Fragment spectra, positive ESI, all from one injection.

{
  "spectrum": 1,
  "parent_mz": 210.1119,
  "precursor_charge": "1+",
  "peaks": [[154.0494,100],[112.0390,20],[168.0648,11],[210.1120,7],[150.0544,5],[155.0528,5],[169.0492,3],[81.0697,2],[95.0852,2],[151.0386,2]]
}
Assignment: Ion C11H16NO3+, likely [M+H]+ of C11H15NO3; structure open. Confidence 0.87. Retention time: 5.8 min.
Peak assignments: 112.0390 = C5H6NO2+ loss of C6H10O | 150.0544 = C8H8NO2+ loss of C3H8O | 154.0494 = C7H8NO3+ loss of C4H8 | 168.0648 = C8H10NO3+ loss of C3H6 | 210.1120 = precursor

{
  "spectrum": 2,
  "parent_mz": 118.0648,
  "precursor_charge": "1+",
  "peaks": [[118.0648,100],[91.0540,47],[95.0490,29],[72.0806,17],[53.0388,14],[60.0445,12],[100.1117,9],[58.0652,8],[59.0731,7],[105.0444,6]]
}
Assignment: The ion is C8H8N+. A better scan would help confirm this. Retention time: 5.7 min.

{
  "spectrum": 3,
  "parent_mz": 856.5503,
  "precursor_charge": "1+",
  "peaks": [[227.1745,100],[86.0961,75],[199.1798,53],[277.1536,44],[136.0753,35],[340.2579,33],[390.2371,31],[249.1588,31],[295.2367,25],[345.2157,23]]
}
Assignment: Fragments with one fitting formula: 136.0753 C8H10NO+, 86.0961 C5H12N+. Commonly read as 136.0753 (tyrosine immonium), 86.0961 (leucine or isoleucine immonium), though other structures fit. No confident formula. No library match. Retention time: 5.9 min.

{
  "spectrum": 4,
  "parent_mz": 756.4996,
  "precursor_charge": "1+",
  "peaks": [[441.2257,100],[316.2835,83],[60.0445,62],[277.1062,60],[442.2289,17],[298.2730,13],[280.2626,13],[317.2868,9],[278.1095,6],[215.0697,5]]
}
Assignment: Fragments with one fitting formula: 60.0445 C2H6NO+. No confident formula. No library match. Retention time: 5.7 min.

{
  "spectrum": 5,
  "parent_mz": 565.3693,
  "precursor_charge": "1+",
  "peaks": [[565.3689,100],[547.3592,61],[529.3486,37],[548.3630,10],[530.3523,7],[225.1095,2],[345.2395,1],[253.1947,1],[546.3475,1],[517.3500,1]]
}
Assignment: Ion C30H54NaO8+, likely [M+Na]+ of C30H54O8; structure open. Confidence 0.85. Retention time: 5.8 min.
Peak assignments: 547.3592 = C30H52NaO7+ loss of H2O | 565.3689 = precursor

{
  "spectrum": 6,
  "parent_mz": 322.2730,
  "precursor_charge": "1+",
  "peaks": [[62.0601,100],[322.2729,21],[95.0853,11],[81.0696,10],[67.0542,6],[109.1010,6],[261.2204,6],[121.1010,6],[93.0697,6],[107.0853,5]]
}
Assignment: A weak lead: NAE 18:3, C20H35NO2, [M+H]+. Confidence 0.98. Retention time: 5.7 min.
Peak assignments: 62.0601 = C2H8NO+ | 67.0542 = C5H7+ | 81.0696 = C6H9+ | 93.0697 = C7H9+ | 95.0853 = C7H11+ | 107.0853 = C8H11+ | 109.1010 = C8H13+ | 261.2204 = C18H29O+ loss of C2H7NO | 322.2729 = precursor

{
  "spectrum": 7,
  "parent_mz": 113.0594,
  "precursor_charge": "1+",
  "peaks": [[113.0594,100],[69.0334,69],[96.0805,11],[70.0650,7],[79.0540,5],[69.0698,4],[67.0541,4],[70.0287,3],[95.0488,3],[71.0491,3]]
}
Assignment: Fragments with one fitting formula: 79.0540 C6H7+, 69.0698 C5H9+, 69.0334 C4H5O+, 67.0541 C5H7+. No confident formula. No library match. Retention time: 5.9 min.

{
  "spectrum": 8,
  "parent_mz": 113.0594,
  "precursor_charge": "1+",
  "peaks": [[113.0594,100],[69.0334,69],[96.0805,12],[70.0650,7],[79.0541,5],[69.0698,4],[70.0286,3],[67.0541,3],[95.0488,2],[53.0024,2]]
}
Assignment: Fragments with one fitting formula: 79.0541 C6H7+, 69.0698 C5H9+, 69.0334 C4H5O+. No confident formula. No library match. Retention time: 5.7 min.

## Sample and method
Organism or sample type: Alternaria
Acquired on: Q Exactive
Method: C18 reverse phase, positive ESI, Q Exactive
Time: 3 weeks
Extract: ethyl acetate
Material: fungal culture extract
Data set: Chemical and Genetic Fungal Diversity
Keywords: LCMS, ALTERNARIA
MassIVE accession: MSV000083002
